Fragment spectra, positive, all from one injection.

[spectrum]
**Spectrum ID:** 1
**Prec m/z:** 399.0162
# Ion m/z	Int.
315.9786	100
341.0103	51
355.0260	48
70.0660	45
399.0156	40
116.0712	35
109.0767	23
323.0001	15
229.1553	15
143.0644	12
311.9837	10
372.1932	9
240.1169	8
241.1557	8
Neutral losses: CO2 to 355.0260. Small ions: 116.0712 C5H10NO2+, 109.0767 C6H9N2+. Ranked ion formulas (unconfirmed): C16H14BrF2N2O3+ (60% of fragment height). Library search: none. Elutes at 10.0 min.

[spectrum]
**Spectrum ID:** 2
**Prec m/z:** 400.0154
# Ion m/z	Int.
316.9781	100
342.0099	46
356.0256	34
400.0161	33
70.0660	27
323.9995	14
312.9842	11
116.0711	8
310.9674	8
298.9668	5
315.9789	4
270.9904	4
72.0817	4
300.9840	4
Neutral losses: CO2 to 356.0256. Small ions: 116.0711 C5H10NO2+. Ranked ion formulas (unconfirmed): C14H15BrN3O6+ (72% of fragment height). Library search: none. Elutes at 10.0 min.

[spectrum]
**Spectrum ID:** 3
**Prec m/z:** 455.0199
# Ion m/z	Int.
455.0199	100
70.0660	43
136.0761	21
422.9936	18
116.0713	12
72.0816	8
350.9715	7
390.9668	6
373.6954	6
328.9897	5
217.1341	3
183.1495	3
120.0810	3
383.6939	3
Neutral losses: CH4O to 422.9936. Small ions: 136.0761 C8H10NO+, 120.0810 C8H10N+, 116.0713 C5H10NO2+, 72.0816 C4H10N+. Possible markers: 136.0761 (tyrosine immonium). No formula scored well. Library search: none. Elutes at 10.0 min.

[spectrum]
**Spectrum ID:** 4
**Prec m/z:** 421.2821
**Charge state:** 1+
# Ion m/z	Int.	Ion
70.0660	100	C4H8N+
183.1498	60	C10H19N2O+
306.2183	58	C17H28N3O2+
211.1446	41	C11H19N2O2+
421.2817	39	C22H37N4O4+ precursor
86.0971	18	C5H12N+
308.1977	15	C16H26N3O3+
278.2232	14	C16H28N3O+
393.2865	8	C21H37N4O3+ (CO lost)
165.1391	7	C10H17N2+
116.0710	7	C5H10NO2+
136.0762	3
84.0815	3
193.1339	3
Ion formula probably C22H37N4O4+. Confidence 0.76. Elutes at 10.0 min.

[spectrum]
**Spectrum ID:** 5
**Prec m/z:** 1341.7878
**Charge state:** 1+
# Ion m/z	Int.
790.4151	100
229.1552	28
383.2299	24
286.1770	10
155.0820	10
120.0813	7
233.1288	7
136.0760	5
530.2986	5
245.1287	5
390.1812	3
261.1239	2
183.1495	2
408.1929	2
Small ions: 155.0820 C7H11N2O2+, 136.0760 C8H10NO+, 120.0813 C8H10N+. No formula scored well. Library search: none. Elutes at 10.0 min.

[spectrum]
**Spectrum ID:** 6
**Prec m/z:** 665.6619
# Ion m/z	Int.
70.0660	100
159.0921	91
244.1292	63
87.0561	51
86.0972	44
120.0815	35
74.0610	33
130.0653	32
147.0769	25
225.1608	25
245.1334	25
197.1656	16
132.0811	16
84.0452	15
Small ions: 159.0921 C10H11N2+, 147.0769 C5H11N2O3+, 132.0811 C9H10N+, 130.0653 C9H8N+, 120.0815 C8H10N+, 87.0561 C3H7N2O+, 86.0972 C5H12N+, 84.0452 C4H6NO+. Possible markers: 159.0921 (tryptophan immonium), 130.0653 (indole methylene), 120.0815 (phenylalanine immonium). No formula scored well. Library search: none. Elutes at 10.0 min.

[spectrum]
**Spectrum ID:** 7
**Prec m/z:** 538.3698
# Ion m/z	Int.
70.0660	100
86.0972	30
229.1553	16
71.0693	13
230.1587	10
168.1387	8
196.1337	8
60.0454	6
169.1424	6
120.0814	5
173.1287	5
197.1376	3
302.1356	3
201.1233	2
Ion formula probably C28H49N4O6+. What was isolated is the M+1 isotope of that ion. Confidence 0.86. Elutes at 10.0 min.

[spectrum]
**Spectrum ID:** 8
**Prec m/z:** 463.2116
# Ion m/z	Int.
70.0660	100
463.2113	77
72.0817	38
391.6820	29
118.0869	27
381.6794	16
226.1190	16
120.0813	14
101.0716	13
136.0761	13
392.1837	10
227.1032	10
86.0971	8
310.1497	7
Small ions: 136.0761 C8H10NO+, 120.0813 C8H10N+, 118.0869 C5H12NO2+, 101.0716 C4H9N2O+, 86.0971 C5H12N+. No formula scored well. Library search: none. Elutes at 10.0 min.

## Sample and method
Organism: Pseudomonas putida
Acquired on: Q Exactive
Preparation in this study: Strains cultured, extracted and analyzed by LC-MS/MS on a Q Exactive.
Strain: NA-1
Project: Tiny Earth JGI strains Batch 1
Keywords: Tiny Earth, JGI, Antibiotic Discovery
Repository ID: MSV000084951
